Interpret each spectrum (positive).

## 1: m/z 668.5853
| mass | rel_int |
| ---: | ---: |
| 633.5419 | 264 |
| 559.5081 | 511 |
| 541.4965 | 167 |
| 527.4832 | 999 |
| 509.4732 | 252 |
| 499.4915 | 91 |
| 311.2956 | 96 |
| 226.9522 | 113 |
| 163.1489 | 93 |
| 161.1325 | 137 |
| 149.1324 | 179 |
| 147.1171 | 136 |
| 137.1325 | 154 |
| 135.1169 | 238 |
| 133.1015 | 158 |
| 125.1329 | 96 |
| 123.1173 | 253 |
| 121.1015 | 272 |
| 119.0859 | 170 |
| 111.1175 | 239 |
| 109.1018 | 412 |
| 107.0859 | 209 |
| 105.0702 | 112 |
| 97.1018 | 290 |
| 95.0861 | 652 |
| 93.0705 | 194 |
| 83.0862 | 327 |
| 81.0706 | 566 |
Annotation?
Ion C40H78NO6+, likely [M+NH4]+ of C40H74O6; structure open. Confidence 0.96. Retention 12.7 min.
Peaks:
  559.5081: C37H67O3+ (loss of C3H11NO3)
  311.2956: C20H39O2+
  163.1489: C12H19+
  161.1325: C12H17+
  149.1324: C11H17+
  147.1171: C11H15+
  137.1325: C10H17+
  135.1169: C10H15+
  133.1015: C10H13+
  125.1329: C9H17+
  123.1173: C9H15+
  121.1015: C9H13+
  119.0859: C9H11+
  111.1175: C8H15+
  109.1018: C8H13+
  107.0859: C8H11+
  105.0702: C8H9+
  97.1018: C7H13+
  95.0861: C7H11+
  93.0705: C7H9+
  83.0862: C6H11+
  81.0706: C6H9+

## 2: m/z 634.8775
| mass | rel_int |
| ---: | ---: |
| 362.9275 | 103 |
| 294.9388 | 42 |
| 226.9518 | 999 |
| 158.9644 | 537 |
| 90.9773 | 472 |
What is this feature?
Likely inorganic or metal-containing ion. Confidence 0.80. Retention 12.7 min.

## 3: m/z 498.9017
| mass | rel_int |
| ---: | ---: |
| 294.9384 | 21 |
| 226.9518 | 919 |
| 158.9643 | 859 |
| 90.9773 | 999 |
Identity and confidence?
Reads as salt cluster ion (C7H3O10F6Na6+). Confidence 0.96. Retention 12.8 min.

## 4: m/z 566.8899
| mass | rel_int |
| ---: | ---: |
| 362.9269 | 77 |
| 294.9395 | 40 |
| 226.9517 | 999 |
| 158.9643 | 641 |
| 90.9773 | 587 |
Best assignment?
Likely inorganic or metal-containing ion. Confidence 0.80. Retention 12.8 min.

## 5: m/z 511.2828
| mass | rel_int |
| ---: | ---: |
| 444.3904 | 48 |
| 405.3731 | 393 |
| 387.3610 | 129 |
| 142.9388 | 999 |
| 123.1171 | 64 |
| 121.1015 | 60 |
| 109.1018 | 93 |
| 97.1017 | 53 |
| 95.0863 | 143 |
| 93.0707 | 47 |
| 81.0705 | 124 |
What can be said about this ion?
Fragments with one fitting formula: 123.1171 C9H15+, 121.1015 C9H13+, 109.1018 C8H13+, 97.1017 C7H13+, 95.0863 C7H11+, 81.0705 C6H9+. Retention 12.9 min.

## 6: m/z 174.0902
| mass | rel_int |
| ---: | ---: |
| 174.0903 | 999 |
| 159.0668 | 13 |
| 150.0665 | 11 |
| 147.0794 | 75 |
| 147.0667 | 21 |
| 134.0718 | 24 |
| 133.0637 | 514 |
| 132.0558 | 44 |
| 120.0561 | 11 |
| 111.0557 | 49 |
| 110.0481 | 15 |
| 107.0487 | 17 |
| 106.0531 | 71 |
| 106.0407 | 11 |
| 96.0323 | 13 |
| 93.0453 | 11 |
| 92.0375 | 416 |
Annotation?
Losses from the precursor: HCN to 147.0794. Fragments with one fitting formula: 132.0558 C7H6N3+. Retention 12.9 min.

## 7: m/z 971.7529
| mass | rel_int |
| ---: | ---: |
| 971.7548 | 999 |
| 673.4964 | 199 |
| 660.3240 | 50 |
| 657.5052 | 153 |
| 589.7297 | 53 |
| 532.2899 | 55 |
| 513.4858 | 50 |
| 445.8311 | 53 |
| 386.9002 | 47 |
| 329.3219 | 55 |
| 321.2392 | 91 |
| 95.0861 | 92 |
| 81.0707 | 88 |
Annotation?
Tentative composition C57H104NaO10+. This ion alone may not settle the call. Retention 12.9 min.

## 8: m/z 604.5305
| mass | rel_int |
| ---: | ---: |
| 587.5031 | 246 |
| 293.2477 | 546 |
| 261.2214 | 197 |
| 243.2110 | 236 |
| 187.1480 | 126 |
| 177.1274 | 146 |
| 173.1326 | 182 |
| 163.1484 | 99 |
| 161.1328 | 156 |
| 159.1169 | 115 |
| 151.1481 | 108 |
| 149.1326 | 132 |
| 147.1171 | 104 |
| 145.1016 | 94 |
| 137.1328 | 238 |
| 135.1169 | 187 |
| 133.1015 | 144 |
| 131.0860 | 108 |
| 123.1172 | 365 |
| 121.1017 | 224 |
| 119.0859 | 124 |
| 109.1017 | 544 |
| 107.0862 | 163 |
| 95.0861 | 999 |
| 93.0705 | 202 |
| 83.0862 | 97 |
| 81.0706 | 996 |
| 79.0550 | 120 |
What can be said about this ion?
Ion C38H70NO4+, likely [M+NH4]+ of C38H66O4; structure open. Class: Fatty Acyls. Confidence 0.98. Retention 13.0 min.
Chance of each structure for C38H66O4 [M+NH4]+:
  5% CCC=CCC=CCC=CCCCCCCCC(=O)OC(C=CCCCCCCCC)CCCCCCCCC(=O)O
  4% CCCCCCC=CCC=CCCCCCCCC(=O)OC(C=CCC=CCCCCCC)CCCCCCC(=O)O
  4% CCCCCC=CCC=CCCCCCCCC(=O)OCCOC(=O)CCCCCCCC=CCC=CCCCCC
  4% CCCCCC(C=CC=CCCCCCCCC(=O)OC)C(C=CC=CCCCCCCCC(=O)OC)CCCCC (in silico)
  83% other
Peaks:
  587.5031: C38H67O4+ (loss of NH3)
  293.2477: C19H33O2+
  261.2214: C18H29O+
  243.2110: C18H27+
  187.1480: C14H19+
  177.1274: C12H17O+
  173.1326: C13H17+
  163.1484: C12H19+
  161.1328: C12H17+
  159.1169: C12H15+
  151.1481: C11H19+
  149.1326: C11H17+
  147.1171: C11H15+
  145.1016: C11H13+
  137.1328: C10H17+
  135.1169: C10H15+
  133.1015: C10H13+
  131.0860: C10H11+
  123.1172: C9H15+
  121.1017: C9H13+
  119.0859: C9H11+
  109.1017: C8H13+
  107.0862: C8H11+
  95.0861: C7H11+
  93.0705: C7H9+
  83.0862: C6H11+
  81.0706: C6H9+
  79.0550: C6H7+

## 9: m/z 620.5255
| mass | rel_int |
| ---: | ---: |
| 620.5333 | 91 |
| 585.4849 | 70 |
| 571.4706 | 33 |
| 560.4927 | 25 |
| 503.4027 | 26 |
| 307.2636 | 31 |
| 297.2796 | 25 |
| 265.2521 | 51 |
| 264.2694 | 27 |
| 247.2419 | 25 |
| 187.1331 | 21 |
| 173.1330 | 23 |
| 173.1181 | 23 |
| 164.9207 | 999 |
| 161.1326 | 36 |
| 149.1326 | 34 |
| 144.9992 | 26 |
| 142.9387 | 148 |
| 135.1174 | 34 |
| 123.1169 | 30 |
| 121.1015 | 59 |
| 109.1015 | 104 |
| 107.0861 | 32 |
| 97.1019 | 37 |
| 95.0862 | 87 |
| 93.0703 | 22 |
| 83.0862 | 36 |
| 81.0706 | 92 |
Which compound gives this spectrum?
Tentative composition C36H71NNaO5+. This ion alone may not settle the call. Much of the strong signal is not assigned to this ion. Retention 13.0 min.

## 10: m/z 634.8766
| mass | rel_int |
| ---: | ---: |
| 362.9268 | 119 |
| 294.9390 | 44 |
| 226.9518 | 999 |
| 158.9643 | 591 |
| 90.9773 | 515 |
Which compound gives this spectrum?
Likely inorganic or metal-containing ion. Confidence 0.80. Retention 13.0 min.

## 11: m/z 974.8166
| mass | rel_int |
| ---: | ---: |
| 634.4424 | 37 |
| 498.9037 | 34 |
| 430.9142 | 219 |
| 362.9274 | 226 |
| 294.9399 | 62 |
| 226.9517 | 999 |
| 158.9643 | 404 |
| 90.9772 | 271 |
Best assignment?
Reads as salt cluster ion (C14H10O24F6Na13+). Confidence 0.88. Retention 13.0 min.

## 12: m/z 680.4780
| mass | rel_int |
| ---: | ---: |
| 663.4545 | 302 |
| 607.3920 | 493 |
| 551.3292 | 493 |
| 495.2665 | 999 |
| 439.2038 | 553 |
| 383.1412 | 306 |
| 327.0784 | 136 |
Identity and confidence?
[M+NH4]+ of C42H63O4P, probably Tris(2,4-di-tert-butylphenyl)phosphate, CC(C)(C)c1ccc(OP(=O)(Oc2ccc(C(C)(C)C)cc2C(C)(C)C)Oc2ccc(C(C)(C)C)cc2C(C)(C)C)c(C(C)(C)C)c1. Class: Organic phosphoric acids and derivatives. Confidence 0.84. Retention 13.0 min.
Chance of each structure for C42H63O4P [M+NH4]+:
  84% Tris(2,4-di-tert-butylphenyl)phosphate, CC(C)(C)c1ccc(OP(=O)(Oc2ccc(C(C)(C)C)cc2C(C)(C)C)Oc2ccc(C(C)(C)C)cc2C(C)(C)C)c(C(C)(C)C)c1
  16% other
Peaks:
  663.4545: C42H64O4P+ (loss of NH3)
  607.3920: C38H56O4P+ (loss of C4H11N)
  551.3292: C34H48O4P+ (loss of C8H19N)
  495.2665: C30H40O4P+ (loss of C12H27N)
  439.2038: C26H32O4P+
  383.1412: C22H24O4P+
  327.0784: C18H16O4P+

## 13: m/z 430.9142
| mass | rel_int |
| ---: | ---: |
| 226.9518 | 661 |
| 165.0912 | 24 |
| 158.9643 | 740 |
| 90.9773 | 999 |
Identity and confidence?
Reads as salt cluster ion (C6H6O12Na7+). Confidence 0.84. Retention 13.0 min.

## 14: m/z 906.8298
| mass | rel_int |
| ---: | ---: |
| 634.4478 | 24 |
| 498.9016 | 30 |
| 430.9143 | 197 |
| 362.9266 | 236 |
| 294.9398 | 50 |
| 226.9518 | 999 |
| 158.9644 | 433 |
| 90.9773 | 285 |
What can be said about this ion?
Reads as salt cluster ion (C13H13O26Na14+). A better scan would help confirm this. Confidence 0.88. Retention 13.0 min.

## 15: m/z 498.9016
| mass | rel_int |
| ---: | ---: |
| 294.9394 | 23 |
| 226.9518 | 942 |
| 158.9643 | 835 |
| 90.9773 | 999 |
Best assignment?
Reads as salt cluster ion (C7H3O10F6Na6+). Confidence 0.96. Retention 13.0 min.

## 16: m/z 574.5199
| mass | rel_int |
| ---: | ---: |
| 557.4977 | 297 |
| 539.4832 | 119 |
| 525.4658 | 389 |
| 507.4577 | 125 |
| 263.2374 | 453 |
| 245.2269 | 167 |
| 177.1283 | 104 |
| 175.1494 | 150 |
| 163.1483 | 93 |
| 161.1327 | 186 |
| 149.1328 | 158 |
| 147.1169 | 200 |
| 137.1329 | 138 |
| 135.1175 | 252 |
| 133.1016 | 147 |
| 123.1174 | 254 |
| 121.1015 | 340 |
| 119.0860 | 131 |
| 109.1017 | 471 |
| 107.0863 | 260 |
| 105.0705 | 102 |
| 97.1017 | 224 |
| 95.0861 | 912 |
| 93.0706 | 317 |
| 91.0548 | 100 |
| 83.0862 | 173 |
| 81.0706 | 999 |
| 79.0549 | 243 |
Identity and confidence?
Candidate ion formulas, none certain: C37H68NO3+, score 0.88. If C37H68NO3+: main product ions: 539.4832 C37H63O2+, 525.4658 C36H61O2+, 507.4577 C36H59O+, 263.2374 C18H31O+, 245.2269 C18H29+, 177.1283 C12H17O+, 175.1494 C13H19+, 163.1483 C12H19+, 161.1327 C12H17+, 149.1328 C11H17+, 147.1169 C11H15+, 137.1329 C10H17+, 135.1175 C10H15+, 133.1016 C10H13+, 123.1174 C9H15+, 121.1015 C9H13+, 119.0860 C9H11+, 109.1017 C8H13+, 107.0863 C8H11+, 105.0705 C8H9+, 97.1017 C7H13+, 95.0861 C7H11+, 93.0706 C7H9+, 91.0548 C7H7+, 83.0862 C6H11+, 81.0706 C6H9+, 79.0549 C6H7+. Losses from the precursor: H2O + NH3 to 539.4832. Retention 13.0 min.

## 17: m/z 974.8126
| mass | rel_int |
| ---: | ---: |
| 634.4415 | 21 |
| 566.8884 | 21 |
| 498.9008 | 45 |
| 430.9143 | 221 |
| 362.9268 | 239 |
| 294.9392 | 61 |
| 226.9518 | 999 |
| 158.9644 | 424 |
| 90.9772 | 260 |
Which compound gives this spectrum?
Reads as salt cluster ion (C14H10O24F6Na13+). Confidence 0.88. Retention 13.1 min.

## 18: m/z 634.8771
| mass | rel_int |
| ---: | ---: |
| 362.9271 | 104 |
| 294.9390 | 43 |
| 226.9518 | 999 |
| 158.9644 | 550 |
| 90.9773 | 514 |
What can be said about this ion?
Likely inorganic or metal-containing ion. Confidence 0.80. Retention 13.1 min.

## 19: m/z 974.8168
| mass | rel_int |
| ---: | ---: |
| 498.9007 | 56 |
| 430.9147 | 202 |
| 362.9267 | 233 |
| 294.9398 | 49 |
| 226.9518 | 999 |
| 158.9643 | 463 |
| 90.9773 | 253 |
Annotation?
Reads as salt cluster ion (C14H10O24F6Na13+). Confidence 0.88. Retention 13.1 min.

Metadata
Source: Mus musculus
MS platform: Q Exactive
This injection: health: healthy; material: feces; method: C18 reverse phase, positive ESI, Q Exactive; extract: methanol-water (4:1)
Title: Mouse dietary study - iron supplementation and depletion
